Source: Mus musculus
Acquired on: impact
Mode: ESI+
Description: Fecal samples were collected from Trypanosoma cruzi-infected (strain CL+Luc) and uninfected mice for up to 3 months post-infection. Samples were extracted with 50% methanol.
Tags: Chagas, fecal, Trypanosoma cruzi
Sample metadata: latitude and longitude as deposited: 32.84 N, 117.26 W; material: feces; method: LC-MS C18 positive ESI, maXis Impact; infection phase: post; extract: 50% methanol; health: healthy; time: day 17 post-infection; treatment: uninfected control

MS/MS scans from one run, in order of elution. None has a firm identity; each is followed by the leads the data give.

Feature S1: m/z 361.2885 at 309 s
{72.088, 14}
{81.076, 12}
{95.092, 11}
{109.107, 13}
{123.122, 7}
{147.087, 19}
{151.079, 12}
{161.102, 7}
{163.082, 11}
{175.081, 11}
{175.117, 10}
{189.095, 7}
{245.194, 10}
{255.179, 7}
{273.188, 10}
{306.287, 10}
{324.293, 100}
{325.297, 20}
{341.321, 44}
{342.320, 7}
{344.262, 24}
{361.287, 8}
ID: Best ion formula, uncertain: C22H37N2O2+. A better scan would help confirm this. Some main peaks are unassigned, so the spectrum may be mixed.

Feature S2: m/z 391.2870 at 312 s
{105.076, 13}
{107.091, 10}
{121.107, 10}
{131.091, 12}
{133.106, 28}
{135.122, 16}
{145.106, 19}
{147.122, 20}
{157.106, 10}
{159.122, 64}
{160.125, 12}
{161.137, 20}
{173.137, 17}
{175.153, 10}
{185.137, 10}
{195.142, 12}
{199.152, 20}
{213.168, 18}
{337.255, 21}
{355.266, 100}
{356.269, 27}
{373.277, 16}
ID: Composition C24H39O4+; not identified further. A better scan would help confirm this. Some main peaks are unassigned, so the spectrum may be mixed.

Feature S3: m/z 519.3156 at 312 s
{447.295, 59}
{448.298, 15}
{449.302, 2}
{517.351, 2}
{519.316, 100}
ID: C24H48NaO10+; most likely C24H48O10 as [M+Na]+. No structure assigned. Class: Carboxylic acids and derivatives. (p = 0.85).
Ranked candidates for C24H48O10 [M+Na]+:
  CC(O)COC(C)COC(C)COC(C)COC(C)COC(C)COC(C)COCCC(=O)O: 0.22
  CC(O)COC(C)COC(C)COC(C)COC(C)COC(C)COC(C)COC(C)C(=O)O (in silico): 0.04
  CCCCCCCOCCOCCOCCOCCOCCOCCOCCOCCC(=O)O: 0.03
  CC(CO)OCC(C)OCC(C)OCC(C)OCC(C)OCC(C)OCC(C)OCCC(=O)O (in silico): 0.03
  other: 0.68

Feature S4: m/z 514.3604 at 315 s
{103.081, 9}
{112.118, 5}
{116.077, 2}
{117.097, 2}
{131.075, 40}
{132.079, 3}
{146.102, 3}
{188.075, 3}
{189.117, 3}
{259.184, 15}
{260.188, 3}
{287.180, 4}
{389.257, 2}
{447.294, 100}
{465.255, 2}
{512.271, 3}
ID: C24H52NO10+; most likely C24H48O10 as [M+NH4]+. No structure assigned. A better scan would help confirm this. (p = 0.72).
Fragment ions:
  447.294 C23H43O8+
Ranked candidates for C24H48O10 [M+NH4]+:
  CC(O)COC(C)COC(C)COC(C)COC(C)COC(C)COC(C)COC(C)C(=O)O (in silico): 0.13
  other: 0.87

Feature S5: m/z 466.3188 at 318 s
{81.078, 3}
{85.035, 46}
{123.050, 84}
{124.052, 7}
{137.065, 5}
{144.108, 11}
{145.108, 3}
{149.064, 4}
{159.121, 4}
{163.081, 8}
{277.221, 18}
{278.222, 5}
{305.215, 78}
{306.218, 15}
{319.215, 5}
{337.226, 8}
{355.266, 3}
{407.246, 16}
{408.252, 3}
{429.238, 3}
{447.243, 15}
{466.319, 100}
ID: Composition C26H44NO6+; not identified further.

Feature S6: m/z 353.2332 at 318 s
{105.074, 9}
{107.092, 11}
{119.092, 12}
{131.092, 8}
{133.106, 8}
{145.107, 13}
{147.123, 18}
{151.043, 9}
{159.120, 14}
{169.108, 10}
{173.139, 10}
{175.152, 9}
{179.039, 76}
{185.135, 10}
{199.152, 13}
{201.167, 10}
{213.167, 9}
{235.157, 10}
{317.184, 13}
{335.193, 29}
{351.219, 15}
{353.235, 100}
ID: Best ion formula, uncertain: C20H33O5+. A better scan would help confirm this. Some main peaks are unassigned, so the spectrum may be mixed.

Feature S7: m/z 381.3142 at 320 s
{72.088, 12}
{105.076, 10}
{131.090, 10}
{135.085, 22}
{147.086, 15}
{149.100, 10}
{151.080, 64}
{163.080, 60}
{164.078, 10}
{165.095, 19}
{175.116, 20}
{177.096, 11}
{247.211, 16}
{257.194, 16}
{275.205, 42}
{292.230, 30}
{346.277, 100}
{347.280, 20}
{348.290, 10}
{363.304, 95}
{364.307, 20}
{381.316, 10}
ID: Best ion formula, uncertain: C22H41N2O3+. A better scan would help confirm this. Some main peaks are unassigned, so the spectrum may be mixed.

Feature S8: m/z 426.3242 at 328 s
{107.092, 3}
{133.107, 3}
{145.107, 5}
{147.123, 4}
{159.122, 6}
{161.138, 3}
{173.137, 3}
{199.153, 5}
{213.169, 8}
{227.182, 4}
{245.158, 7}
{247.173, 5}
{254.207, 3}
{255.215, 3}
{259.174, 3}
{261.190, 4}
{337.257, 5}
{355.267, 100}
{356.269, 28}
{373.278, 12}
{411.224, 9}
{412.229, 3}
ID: Likely cholic acid, CC(CCC(=O)O)C1CCC2C3C(O)CC4CC(O)CCC4(C)C3CC(O)C12C or a close isomer (C24H40O5, [M+NH4]+). Class: Steroids and steroid derivatives. A better scan would help confirm this. (p = 0.72).
Fragment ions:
  373.278 C24H37O3+
  355.267 C24H35O2+
  337.257 C24H33O+
Ranked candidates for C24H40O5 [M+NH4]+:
  cholic acid, CC(CCC(=O)O)C1CCC2C3C(O)CC4CC(O)CCC4(C)C3CC(O)C12C: 0.10
  1,3,12-Trihydroxycholan-24-oic acid, CC(CCC(=O)O)C1CCC2C3CCC4CC(O)CC(O)C4(C)C3CC(O)C12C: 0.05
  CC(CCC(=O)O)C1CC(O)C2C3CCC4CC(O)CCC4(C)C3C(O)CC12C: 0.03
  other: 0.82

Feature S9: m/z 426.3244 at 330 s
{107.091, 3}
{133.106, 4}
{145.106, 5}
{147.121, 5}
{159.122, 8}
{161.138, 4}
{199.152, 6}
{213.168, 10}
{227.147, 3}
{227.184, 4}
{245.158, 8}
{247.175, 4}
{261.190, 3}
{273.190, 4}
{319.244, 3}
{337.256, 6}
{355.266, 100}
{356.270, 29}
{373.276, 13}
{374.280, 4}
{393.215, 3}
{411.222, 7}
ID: Likely cholic acid, CC(CCC(=O)O)C1CCC2C3C(O)CC4CC(O)CCC4(C)C3CC(O)C12C or a close isomer (C24H40O5, [M+NH4]+). Class: Steroids and steroid derivatives. A better scan would help confirm this. (p = 0.72).
Fragment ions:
  373.276 C24H37O3+
  355.266 C24H35O2+
  337.256 C24H33O+
Ranked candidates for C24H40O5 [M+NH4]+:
  cholic acid, CC(CCC(=O)O)C1CCC2C3C(O)CC4CC(O)CCC4(C)C3CC(O)C12C: 0.10
  1,3,12-Trihydroxycholan-24-oic acid, CC(CCC(=O)O)C1CCC2C3CCC4CC(O)CC(O)C4(C)C3CC(O)C12C: 0.05
  CC(CCC(=O)O)C1CC(O)C2C3CCC4CC(O)CCC4(C)C3C(O)CC12C: 0.03
  other: 0.82

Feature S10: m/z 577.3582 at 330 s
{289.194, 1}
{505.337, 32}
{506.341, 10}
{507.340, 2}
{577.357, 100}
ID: C27H54NaO11+; most likely C27H54O11 as [M+Na]+. No structure assigned. Another ion of the same compound would help confirm this. (p = 0.84)

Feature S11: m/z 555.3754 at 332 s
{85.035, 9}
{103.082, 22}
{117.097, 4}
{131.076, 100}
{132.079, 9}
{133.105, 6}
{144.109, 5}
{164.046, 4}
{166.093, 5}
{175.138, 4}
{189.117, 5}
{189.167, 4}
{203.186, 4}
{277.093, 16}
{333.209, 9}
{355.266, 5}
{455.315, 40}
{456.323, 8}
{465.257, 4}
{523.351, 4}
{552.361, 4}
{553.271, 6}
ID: Best ion formula, uncertain: C27H55O11+. Another ion of the same compound would help confirm this. Some main peaks are unassigned, so the spectrum may be mixed.

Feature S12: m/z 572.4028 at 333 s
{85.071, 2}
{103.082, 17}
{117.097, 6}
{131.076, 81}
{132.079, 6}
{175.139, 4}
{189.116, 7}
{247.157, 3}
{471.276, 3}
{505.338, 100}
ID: C27H58NO11+; most likely C27H54O11 as [M+NH4]+. No structure assigned. A better scan would help confirm this. (p = 0.89).
Fragment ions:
  505.338 C26H49O9+
Ranked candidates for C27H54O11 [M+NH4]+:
  CC(O)COC(C)COC(C)COC(C)COC(C)COC(C)COC(C)COC(C)COC(C)C(=O)O (in silico): 0.17
  CC(O)COC(C)COC(C)COC(C)C(=O)OC(C)COC(C)COC(C)COC(C)COC(C)CO: 0.05
  CC(O)COC(C)COC(C)COC(C)COC(C)COC(C)COC(C)COC(C)COCCC(=O)O: 0.03
  other: 0.75

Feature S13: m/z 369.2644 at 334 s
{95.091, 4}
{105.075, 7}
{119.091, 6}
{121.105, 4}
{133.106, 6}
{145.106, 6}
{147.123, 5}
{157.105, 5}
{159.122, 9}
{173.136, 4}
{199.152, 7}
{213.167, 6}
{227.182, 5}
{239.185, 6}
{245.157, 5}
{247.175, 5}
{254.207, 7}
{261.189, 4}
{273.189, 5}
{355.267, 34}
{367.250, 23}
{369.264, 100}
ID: Best ion formula, uncertain: C21H37O5+. Another ion of the same compound would help confirm this.

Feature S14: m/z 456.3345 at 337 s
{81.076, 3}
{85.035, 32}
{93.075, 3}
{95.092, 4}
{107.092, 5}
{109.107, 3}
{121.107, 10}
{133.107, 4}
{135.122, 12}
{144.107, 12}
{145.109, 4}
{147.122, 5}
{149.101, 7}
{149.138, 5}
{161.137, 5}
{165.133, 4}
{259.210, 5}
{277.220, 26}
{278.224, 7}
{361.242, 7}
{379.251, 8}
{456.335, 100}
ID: Best ion formula, uncertain: C25H46NO6+.

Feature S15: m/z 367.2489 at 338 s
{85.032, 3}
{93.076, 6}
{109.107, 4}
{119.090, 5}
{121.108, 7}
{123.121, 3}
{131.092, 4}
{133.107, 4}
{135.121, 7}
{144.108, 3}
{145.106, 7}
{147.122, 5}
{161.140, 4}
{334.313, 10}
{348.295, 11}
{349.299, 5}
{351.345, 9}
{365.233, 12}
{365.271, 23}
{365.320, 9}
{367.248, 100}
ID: Best ion formula, uncertain: C21H35O5+. This spectrum alone may not be enough to confirm it.

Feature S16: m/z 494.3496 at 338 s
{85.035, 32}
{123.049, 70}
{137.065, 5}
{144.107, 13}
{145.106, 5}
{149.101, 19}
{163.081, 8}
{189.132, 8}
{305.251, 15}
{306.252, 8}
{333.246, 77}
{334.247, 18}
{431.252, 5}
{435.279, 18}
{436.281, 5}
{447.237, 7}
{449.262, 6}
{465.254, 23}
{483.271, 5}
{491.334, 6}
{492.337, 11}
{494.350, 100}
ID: Best ion formula, uncertain: C28H48NO6+.

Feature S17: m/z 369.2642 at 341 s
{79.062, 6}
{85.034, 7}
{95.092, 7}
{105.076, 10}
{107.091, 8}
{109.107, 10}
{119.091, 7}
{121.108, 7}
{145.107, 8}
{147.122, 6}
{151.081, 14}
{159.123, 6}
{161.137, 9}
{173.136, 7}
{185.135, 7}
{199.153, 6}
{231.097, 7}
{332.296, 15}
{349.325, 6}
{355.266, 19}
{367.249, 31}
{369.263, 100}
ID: Best ion formula, uncertain: C21H37O5+. A better scan would help confirm this.

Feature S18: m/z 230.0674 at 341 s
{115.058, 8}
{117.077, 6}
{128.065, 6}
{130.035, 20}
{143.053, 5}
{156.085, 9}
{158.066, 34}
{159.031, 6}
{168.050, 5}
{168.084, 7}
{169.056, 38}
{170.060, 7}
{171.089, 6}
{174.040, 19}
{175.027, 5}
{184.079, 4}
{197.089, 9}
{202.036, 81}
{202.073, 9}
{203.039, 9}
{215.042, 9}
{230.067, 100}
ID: Ranked ion formulas (unconfirmed): C10H16NOS2+ 0.20. Losses from the precursor: CO to 202.073, C2H4 to 202.036.

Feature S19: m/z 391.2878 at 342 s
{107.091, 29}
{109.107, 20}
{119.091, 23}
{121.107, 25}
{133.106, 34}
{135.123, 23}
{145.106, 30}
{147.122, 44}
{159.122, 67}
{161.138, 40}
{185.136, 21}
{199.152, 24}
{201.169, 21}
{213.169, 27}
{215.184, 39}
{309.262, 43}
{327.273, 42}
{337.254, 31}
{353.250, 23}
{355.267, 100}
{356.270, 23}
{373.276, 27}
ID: Composition C24H39O4+; not identified further. A better scan would help confirm this. Some main peaks are unassigned, so the spectrum may be mixed.

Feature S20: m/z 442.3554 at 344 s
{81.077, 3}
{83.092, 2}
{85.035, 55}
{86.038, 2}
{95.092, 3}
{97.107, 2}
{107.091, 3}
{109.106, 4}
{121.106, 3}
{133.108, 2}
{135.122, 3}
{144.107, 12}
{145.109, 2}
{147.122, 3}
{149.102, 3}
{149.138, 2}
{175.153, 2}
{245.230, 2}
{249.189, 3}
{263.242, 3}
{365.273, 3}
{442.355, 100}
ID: Best ion formula, uncertain: C25H48NO5+. A better scan would help confirm this.

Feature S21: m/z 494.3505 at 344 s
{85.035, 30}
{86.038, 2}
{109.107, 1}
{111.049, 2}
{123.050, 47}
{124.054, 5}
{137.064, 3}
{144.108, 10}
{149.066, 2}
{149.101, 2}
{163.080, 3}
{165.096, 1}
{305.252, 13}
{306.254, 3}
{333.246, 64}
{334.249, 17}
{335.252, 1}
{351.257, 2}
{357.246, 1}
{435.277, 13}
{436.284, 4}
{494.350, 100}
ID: Best ion formula, uncertain: C28H48NO6+. A better scan would help confirm this.

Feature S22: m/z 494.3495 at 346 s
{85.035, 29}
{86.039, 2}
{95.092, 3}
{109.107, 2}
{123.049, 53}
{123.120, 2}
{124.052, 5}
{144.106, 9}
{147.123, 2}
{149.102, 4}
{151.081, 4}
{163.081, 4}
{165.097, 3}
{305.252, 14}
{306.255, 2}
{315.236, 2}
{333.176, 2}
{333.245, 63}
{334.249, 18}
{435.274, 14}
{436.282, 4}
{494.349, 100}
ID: Best ion formula, uncertain: C28H48NO6+.
